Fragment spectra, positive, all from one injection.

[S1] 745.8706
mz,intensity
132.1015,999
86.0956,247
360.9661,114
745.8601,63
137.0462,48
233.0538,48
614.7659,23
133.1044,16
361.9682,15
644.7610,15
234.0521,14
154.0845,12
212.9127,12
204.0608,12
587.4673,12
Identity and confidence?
Low-mass fragments fit 132.1015 C6H14NO2+, 86.0956 C5H12N+. Often a marker: 86.0956 (leucine or isoleucine immonium); isomers are possible. Observed at 0.5 min.

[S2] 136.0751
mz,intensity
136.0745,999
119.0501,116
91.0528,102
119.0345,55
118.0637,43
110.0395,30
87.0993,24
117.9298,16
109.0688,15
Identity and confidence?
The ion is C8H10NO+. A better scan would help confirm this. Observed at 0.6 min.

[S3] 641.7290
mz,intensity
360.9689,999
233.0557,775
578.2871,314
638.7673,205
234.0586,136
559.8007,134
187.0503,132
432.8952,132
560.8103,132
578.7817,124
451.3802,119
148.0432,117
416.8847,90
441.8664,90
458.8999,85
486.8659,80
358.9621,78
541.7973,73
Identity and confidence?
Reads as inorganic or metal-containing ion. Observed at 0.8 min.

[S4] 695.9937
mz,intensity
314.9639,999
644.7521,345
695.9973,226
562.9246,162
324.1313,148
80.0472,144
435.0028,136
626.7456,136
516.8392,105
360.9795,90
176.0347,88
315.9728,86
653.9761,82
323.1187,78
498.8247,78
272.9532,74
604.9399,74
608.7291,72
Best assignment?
Reads as inorganic or metal-containing ion. Observed at 0.8 min.

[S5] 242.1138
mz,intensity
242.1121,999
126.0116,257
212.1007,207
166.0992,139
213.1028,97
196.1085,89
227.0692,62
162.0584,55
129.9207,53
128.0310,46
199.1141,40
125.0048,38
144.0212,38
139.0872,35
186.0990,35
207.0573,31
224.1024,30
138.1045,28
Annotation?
Mass differences fit H2O to 224.1024, CH2O2 to 196.1085. Observed at 0.8 min.

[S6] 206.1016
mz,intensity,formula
188.0905,999,C8H14NO4+ (H2O lost)
206.1013,659,C8H16NO5+ (precursor)
106.0855,186,C4H12NO2+ (C4H4O3 lost)
88.0742,81,
189.0936,63,
114.0529,45,
188.0592,36,
103.0391,32,
101.0219,31,
131.0894,31,
171.9066,27,
187.1756,27,
148.0690,22,
114.9711,21,
142.9939,21,
170.0760,21,
98.0575,20,
163.9368,16,
What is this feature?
Best ion formula, uncertain: C8H16NO5+. The call may need more than this one scan. Observed at 0.9 min.
Possible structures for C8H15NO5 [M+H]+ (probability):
- 4-[bis(2-hydroxyethyl)amino]-4-oxobutanoic acid, O=C(O)CCC(=O)N(CCO)CCO, p=0.21
- O=C(O)CCC(=O)OCCNCCO (in silico), p=0.03
- not listed, p=0.76

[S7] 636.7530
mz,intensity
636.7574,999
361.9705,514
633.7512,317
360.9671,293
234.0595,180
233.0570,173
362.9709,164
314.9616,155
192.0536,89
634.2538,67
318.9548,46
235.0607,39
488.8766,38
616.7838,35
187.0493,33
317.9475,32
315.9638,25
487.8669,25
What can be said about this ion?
Reads as inorganic or metal-containing ion. Observed at 0.9 min.

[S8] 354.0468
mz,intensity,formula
205.0204,999,C5H9N4OS2+ (C3H7N3O2S lost)
166.8664,271,
156.0445,260,
155.0390,218,C5H7N4S+ (C3H9N3O3S2 lost)
207.0176,162,
150.0339,121,
314.9674,111,
139.0200,91,
188.0613,86,
242.1577,83,
332.8790,81,
337.1552,81,
189.0607,76,
316.9602,76,
345.3820,76,
196.9704,73,
280.9135,73,
289.9138,73,
Which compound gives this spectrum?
C8H16N7O3S3+; most likely C8H15N7O3S3 as [M+H]+. No structure assigned. Class: Azoles. Observed at 1.0 min.
Possible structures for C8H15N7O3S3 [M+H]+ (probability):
- Famotidine sulfoxide, NC(N)=Nc1nc(CS(=O)CCC(N)=NS(N)(=O)=O)cs1, p=0.38
- NC(N)=Nc1nc(CSCC(O)C(N)=NS(N)(=O)=O)cs1 (in silico), p=0.06
- not listed, p=0.56

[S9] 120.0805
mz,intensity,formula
120.0798,999,C8H10N+ (precursor)
103.0536,174,C8H7+ (NH3 lost)
105.0456,21,
Which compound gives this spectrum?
The ion is C8H10N+. A better scan would help confirm this. Observed at 1.1 min.

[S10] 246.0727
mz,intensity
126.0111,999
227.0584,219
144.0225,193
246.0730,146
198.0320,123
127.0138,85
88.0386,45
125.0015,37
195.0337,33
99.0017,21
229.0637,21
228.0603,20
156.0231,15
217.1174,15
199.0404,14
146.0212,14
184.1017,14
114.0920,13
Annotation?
Probably not a sample metabolite as such: iron adduct ion, FeC10H22OS+. Observed at 1.1 min.

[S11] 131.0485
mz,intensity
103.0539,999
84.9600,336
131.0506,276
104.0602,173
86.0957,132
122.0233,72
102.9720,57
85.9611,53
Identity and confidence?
Mass differences fit CO to 103.0539. Low-mass fragments fit 103.0539 C8H7+. Observed at 1.2 min.

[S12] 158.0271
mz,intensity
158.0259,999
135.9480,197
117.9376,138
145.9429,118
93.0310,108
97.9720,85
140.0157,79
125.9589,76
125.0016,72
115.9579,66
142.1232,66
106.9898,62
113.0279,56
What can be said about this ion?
Best ion formula, uncertain: C6H8NO2S+. The call may need more than this one scan. Observed at 1.5 min.

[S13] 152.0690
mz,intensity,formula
152.0712,999,C8H10NO2+ (precursor)
110.0603,166,C6H8NO+ (C2H2O lost)
93.0334,40,C6H5O+ (C2H5NO lost)
134.9424,38,
128.0166,37,
146.9906,27,
107.9617,24,
132.9566,21,
147.0206,19,
Best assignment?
C8H10NO2+; most likely C8H9NO2 as [M+H]+. No structure assigned. Observed at 1.8 min.

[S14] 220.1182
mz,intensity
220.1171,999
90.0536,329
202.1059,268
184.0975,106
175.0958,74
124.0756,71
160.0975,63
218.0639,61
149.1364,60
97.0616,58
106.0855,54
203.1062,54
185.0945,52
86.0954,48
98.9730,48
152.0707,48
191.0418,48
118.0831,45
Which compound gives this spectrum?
The ion is C9H18NO5+. Observed at 1.9 min.

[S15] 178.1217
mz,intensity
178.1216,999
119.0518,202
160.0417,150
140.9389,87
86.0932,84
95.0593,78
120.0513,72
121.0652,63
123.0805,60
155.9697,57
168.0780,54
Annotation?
Best ion formula, uncertain: C11H16NO+. A better scan would help confirm this. Observed at 2.0 min.

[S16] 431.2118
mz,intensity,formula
431.2139,999,C18H31N4O8+ (precursor)
429.1875,451,
176.0829,278,C11H12O2+•
152.0809,260,C7H10N3O+
206.0928,241,
220.1177,232,C9H18NO5+
236.1026,192,C11H14N3O3+ (C7H17NO5 lost)
311.1689,174,C13H27O8+ (C5H4N4 lost)
254.1130,129,C11H16N3O4+ (C7H15NO4 lost)
272.1222,125,C11H18N3O5+ (C7H13NO3 lost)
412.1788,110,
312.1776,103,
413.1938,97,
395.1958,96,
252.0992,93,C13H16O5+•
365.1821,88,C17H25N4O5+ (CH6O3 lost)
173.0728,83,
255.1182,71,C8H19N2O7+ (C10H12N2O lost)
What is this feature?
Best ion formula, uncertain: C18H31N4O8+. A better scan would help confirm this. Observed at 2.2 min.

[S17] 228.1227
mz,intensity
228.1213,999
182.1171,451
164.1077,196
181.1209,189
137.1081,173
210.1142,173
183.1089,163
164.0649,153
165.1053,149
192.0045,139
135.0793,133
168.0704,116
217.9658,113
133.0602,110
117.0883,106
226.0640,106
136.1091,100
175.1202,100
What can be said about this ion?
The ion is C11H18NO4+. Observed at 2.2 min.

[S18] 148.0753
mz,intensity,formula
148.0749,999,C9H10NO+ (precursor)
130.0640,130,C9H8N+ (H2O lost)
120.0795,108,C8H10N+ (CO lost)
133.0512,70,C8H7NO+•
134.0543,36,
110.0881,34,
119.0661,30,
103.0549,27,C8H7+ (CH3NO lost)
135.1042,27,
86.0593,19,
131.0396,19,
118.0634,17,
Which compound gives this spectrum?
Best ion formula, uncertain: C9H10NO+. Possibly formed in the source. Observed at 2.3 min.

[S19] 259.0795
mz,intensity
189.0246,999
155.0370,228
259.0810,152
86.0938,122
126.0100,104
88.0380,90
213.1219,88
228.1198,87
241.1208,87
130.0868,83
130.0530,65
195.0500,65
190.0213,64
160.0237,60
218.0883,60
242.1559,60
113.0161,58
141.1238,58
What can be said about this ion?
Best ion formula, uncertain: C8H15N6S2+. Observed at 2.3 min.

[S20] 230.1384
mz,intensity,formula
230.1391,999,C11H20NO4+ (precursor)
184.1329,709,C10H18NO2+ (CH2O2 lost)
166.1222,341,C10H16NO+ (CH2O2 + H2O lost)
116.0702,263,C5H10NO2+ (C6H10O2 lost)
86.0952,174,
185.1384,81,
193.1362,47,
194.1169,47,C11H16NO2+ (2 H2O lost)
130.0863,44,C6H12NO2+ (C5H8O2 lost)
168.1386,38,C10H18NO+ (CH2O3 lost)
212.1294,38,
122.0943,31,
84.0413,29,
206.1200,29,
211.0989,24,
213.0968,24,
136.0765,21,
185.0947,21,
Which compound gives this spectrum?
C11H20NO4+; most likely C11H19NO4 as [M+H]+. No structure assigned. Class: Carboxylic acids and derivatives. A better scan would help confirm this. Observed at 2.3 min.

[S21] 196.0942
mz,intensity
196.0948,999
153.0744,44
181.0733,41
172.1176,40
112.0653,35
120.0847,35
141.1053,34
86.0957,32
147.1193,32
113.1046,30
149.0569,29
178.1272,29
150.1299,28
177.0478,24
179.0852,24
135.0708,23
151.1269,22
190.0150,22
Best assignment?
Best ion formula, uncertain: C8H15NNaO3+. Another ion of the same compound would help confirm this. Observed at 2.3 min.

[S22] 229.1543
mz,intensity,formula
116.0694,999,C5H10NO2+ (C6H11NO lost)
229.1539,771,C11H21N2O3+ (precursor)
184.1330,677,C10H18NO2+ (CH3NO lost)
86.0953,501,C5H12N+ (C6H9NO3 lost)
166.1224,119,C10H16NO+ (CH5NO2 lost)
117.0717,74,
84.0798,38,
185.1367,35,
136.0737,28,
132.0966,24,
166.1001,23,
121.1010,22,
139.1233,20,
168.0620,20,
188.0738,20,
164.1079,19,
126.0898,19,
129.1000,18,
Identity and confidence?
C11H21N2O3+; most likely C11H20N2O3 as [M+H]+. No structure assigned. Class: Carboxylic acids and derivatives. A better scan would help confirm this. Observed at 2.3 min.
Possible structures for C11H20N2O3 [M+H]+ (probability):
- H-Ile-Pro-OH, CCC(C)C(N)C(=O)N1CCCC1C(=O)O, p=0.13
- Leucylproline, CC(C)CC(N)C(=O)N1CCCC1C(=O)O, p=0.08
- not listed, p=0.79

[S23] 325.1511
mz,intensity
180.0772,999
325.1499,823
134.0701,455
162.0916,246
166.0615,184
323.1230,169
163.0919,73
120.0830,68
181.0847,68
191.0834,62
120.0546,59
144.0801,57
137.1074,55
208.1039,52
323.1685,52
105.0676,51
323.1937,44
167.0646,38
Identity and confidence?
Low-mass fragments fit 144.0801 C10H10N+, 137.1074 C8H13N2+, 120.0546 C6H6N3+. Observed at 2.3 min.

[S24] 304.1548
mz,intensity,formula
160.1321,999,
286.1440,985,C17H20NO3+ (H2O lost)
304.1544,956,C17H22NO4+ (precursor)
146.0813,683,C6H12NO3+ (C11H10O lost)
100.0754,409,C5H10NO+
199.0757,362,C13H11O2+ (C4H11NO2 lost)
287.1462,301,
227.0963,207,
161.1346,185,
259.1641,152,
242.1162,139,C15H16NO2+ (C2H6O2 lost)
181.0655,127,
243.1197,105,
213.0984,95,
227.1322,91,
158.1253,86,
211.0720,86,
160.0847,84,
Which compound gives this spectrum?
Best ion formula, uncertain: C17H22NO4+. Observed at 2.4 min.
Possible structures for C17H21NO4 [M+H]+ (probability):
- Hydromorphinol, CN1CCC23c4c5ccc(O)c4OC2C(O)CCC3(O)C1C5, p=0.17
- nor-6-Oxycodol, COc1ccc2c3c1OC1C(O)CCC4(O)C(C2)NCCC314, p=0.06
- COc1ccc2c(c1O)C13CCNC(C2)C1(O)CCC(=O)C3, p=0.03
- not listed, p=0.74

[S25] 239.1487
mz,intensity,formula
89.0591,999,C4H9O2+ (C6H14O4 lost)
133.0860,597,C6H13O3+ (C4H10O3 lost)
239.1492,531,C10H23O6+ (precursor)
110.0699,92,
195.1248,87,
177.1128,79,
86.0967,59,
177.0622,51,
134.0923,44,
161.0679,44,
130.0165,43,
90.0582,41,
133.0641,41,
134.0696,40,
178.1181,39,
88.0398,38,
212.0981,38,
213.0827,37,
What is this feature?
[M+H]+ of C10H22O6; best candidate, uncertain: pentaethylene glycol, OCCOCCOCCOCCOCCO. Observed at 2.4 min.
Possible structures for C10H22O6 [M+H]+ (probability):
- pentaethylene glycol, OCCOCCOCCOCCOCCO, p=0.52
- not listed, p=0.48

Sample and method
Organism: Homo sapiens
Mass spectrometer: maXis impact HD
Study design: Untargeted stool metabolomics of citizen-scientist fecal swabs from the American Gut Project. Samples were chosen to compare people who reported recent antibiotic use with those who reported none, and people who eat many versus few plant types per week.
Extract: 90% ethanol-water
Material: stool (fecal swab)
Method: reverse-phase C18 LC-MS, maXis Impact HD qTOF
Title: American Gut Phase 1 - Metabolomics
Repository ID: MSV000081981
